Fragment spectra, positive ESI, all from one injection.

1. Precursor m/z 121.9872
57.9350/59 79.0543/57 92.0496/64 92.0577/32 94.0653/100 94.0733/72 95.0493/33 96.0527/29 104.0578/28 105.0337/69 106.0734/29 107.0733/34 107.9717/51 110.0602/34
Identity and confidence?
Formula: undetermined. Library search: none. Observed at 11.9 min.

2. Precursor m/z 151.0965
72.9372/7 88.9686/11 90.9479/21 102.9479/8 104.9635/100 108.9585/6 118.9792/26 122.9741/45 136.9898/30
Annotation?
Likely formula C6H14O4 ([M+H]+, ion C6H15O4+). Much of the strong signal is not assigned to this ion. Observed at 12.1 min.

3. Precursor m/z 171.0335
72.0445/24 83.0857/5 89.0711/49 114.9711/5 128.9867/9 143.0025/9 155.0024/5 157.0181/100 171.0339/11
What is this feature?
Likely calcium adduct ion: CaC7H10NNa+. Confidence 0.72. Observed at 11.8 min.

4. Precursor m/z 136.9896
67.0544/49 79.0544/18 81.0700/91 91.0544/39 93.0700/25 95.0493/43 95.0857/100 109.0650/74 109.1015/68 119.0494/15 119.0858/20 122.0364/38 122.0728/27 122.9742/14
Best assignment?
Likely iron adduct ion: FeC2H9O3+. This scan alone may not settle the call. Confidence 0.95. Observed at 12.0 min.

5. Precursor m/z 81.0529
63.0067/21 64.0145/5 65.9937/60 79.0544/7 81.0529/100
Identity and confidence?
Tentative composition C5H6N+. The selected precursor is its M+1 isotope peak. Observed at 12.1 min.

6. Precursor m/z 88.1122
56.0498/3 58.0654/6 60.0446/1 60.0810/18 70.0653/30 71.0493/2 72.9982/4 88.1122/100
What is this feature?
Likely formula C5H13N ([M+H]+, ion C5H14N+). Observed at 11.9 min.

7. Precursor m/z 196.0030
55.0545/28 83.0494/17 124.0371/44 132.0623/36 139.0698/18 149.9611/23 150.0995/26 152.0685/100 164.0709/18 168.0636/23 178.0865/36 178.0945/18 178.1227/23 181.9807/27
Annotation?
Likely iron adduct ion: FeC4H12O5+. This scan alone may not settle the call. Confidence 0.95. Observed at 12.0 min.

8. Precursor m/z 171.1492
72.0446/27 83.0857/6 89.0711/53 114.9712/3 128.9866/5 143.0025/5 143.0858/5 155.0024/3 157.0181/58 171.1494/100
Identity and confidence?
Tentative composition C9H19N2O+. Confidence 0.75. Observed at 12.0 min.
Annotated peaks: 72.0446 = C3H6NO+ (C6H13N lost); 83.0857 = C6H11+ (C3H8N2O lost); 89.0711 = C3H9N2O+ (C6H10 lost); 171.1494 = C9H19N2O+ (precursor)

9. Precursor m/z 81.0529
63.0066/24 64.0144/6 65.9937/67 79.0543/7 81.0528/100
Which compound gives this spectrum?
Tentative composition C5H6N+. The selected precursor is its M+1 isotope peak. Observed at 12.2 min.

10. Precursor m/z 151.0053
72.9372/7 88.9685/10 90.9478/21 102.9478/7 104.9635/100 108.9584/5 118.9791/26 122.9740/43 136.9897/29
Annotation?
Reads as inorganic or metal-containing ion. Confidence 0.80. Observed at 12.2 min.

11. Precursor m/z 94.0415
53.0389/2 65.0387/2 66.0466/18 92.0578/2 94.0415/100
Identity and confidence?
Mass differences fit CO to 66.0466. Fragments with one fitting formula: 65.0387 C5H5+, 53.0389 C4H5+. Formula: undetermined. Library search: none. Observed at 12.1 min.

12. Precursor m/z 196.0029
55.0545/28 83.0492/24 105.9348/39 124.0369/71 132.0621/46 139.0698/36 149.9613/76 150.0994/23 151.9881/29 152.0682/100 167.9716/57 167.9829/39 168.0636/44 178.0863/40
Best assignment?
Likely iron adduct ion: FeC4H12O5+. This scan alone may not settle the call. Confidence 0.95. Observed at 12.2 min.

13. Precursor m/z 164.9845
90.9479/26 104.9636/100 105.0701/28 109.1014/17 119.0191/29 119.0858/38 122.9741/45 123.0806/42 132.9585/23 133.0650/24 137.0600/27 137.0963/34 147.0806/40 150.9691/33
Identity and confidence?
Likely iron adduct ion: FeC3H9O4+. This scan alone may not settle the call. Confidence 0.95. Observed at 12.1 min.

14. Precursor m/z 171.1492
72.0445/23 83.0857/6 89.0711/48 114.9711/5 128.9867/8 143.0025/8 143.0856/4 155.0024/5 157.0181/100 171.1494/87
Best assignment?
Tentative composition C9H19N2O+. Observed at 11.8 min.

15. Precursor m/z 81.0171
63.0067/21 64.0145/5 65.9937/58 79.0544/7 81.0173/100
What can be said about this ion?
Mass differences fit H2O to 63.0067. Formula: undetermined. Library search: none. Observed at 11.8 min.

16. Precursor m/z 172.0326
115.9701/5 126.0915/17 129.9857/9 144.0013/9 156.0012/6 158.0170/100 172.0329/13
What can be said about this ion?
Reads as metal adduct ion. Confidence 0.56. Observed at 12.1 min.

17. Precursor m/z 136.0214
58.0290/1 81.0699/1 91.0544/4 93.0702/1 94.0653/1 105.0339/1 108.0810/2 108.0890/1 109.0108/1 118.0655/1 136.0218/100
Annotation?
Tentative composition C7H6NS+. Observed at 11.9 min.

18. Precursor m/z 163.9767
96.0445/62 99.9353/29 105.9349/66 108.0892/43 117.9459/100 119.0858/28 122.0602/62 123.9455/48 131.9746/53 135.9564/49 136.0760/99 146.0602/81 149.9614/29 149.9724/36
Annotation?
Likely iron adduct ion: FeC3H8O4+. Confidence 0.96. Observed at 12.1 min.

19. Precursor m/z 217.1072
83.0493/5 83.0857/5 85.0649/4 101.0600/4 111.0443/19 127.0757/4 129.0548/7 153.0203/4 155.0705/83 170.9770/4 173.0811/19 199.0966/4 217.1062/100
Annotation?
[M+H]+ of C10H16O5; a weak lead is Lactone G (AA-DEG), O=C1CCCCC(=O)OCCOCCO1 or something close to it. Confidence 0.60. Observed at 11.9 min.
Annotated peaks: 83.0493 = C5H7O+; 83.0857 = C6H11+; 85.0649 = C5H9O+; 101.0600 = C5H9O2+; 111.0443 = C6H7O2+; 127.0757 = C7H11O2+ (C3H6O3 lost); 129.0548 = C6H9O3+ (C4H8O2 lost); 155.0705 = C8H11O3+ (C2H6O2 lost); 173.0811 = C8H13O4+ (C2H4O lost); 199.0966 = C10H15O4+ (H2O lost); 217.1062 = C10H17O5+ (precursor)
Possible structures for C10H16O5 [M+H]+ (probability): Lactone G (AA-DEG), O=C1CCCCC(=O)OCCOCCO1 0.46; none of these 0.54

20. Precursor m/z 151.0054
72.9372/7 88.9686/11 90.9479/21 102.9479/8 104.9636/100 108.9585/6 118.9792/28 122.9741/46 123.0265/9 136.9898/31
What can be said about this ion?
Reads as inorganic or metal-containing ion. Confidence 0.80. Observed at 11.8 min.

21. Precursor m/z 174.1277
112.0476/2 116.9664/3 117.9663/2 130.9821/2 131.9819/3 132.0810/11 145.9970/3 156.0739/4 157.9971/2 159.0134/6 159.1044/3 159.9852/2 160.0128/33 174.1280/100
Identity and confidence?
Tentative composition C12H16N+. The call may need more than this one scan. Observed at 12.0 min.

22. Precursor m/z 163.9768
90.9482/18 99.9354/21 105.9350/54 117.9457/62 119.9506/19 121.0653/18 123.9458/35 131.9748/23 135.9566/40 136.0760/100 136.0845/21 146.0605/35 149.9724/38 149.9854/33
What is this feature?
Reads as inorganic or metal-containing ion. Confidence 0.80. Observed at 11.9 min.

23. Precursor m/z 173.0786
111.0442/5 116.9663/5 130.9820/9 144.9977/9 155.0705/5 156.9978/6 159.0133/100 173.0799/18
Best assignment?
Tentative composition C6H14NaO4+. Another ion of the same compound would help confirm this. Much of the strong signal is not assigned to this ion. Observed at 12.1 min.

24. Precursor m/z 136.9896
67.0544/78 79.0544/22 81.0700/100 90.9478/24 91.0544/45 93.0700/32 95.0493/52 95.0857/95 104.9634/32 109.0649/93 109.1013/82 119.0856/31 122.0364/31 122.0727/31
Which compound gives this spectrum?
Likely iron adduct ion: FeC2H9O3+. This scan alone may not settle the call. Confidence 0.95. Observed at 12.2 min.

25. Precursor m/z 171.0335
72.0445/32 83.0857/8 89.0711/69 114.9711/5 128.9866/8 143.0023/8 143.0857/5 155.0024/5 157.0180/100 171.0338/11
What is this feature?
Likely calcium adduct ion: CaC7H10NNa+. Confidence 0.72. Observed at 12.1 min.

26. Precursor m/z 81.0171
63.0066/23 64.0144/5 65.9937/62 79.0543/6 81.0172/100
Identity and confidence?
Mass differences fit H2O to 63.0066. Formula: undetermined. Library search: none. Observed at 12.2 min.

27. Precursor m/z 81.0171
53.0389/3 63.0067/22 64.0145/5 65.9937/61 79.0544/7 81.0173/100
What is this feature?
Mass differences fit H2O to 63.0067. Formula: undetermined. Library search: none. Observed at 12.0 min.

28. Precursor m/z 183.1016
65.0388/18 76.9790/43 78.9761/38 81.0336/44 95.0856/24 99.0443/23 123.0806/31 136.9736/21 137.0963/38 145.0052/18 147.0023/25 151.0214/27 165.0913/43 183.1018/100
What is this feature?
Likely formula C10H14O3 ([M+H]+, ion C10H15O3+). Confidence 0.82. Observed at 11.9 min.
Annotated peaks: 65.0388 = C5H5+; 81.0336 = C5H5O+; 95.0856 = C7H11+ (C3H4O3 lost); 99.0443 = C5H7O2+ (C5H8O lost); 123.0806 = C8H11O+ (C2H4O2 lost); 137.0963 = C9H13O+ (CH2O2 lost); 165.0913 = C10H13O2+ (H2O lost); 183.1018 = C10H15O3+ (precursor)

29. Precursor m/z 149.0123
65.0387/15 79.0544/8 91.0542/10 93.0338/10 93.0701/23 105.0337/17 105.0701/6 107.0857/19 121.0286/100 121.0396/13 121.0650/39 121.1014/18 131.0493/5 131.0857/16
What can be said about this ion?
Formula: undetermined. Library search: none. Observed at 11.9 min.

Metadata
Mass spectrometer: Q Exactive HF
Method: LC-HRMS Q Exactive HF, positive mode
Material: river surface water
Extract: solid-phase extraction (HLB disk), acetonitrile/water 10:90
Setting: river, Luxembourg monitoring
Study: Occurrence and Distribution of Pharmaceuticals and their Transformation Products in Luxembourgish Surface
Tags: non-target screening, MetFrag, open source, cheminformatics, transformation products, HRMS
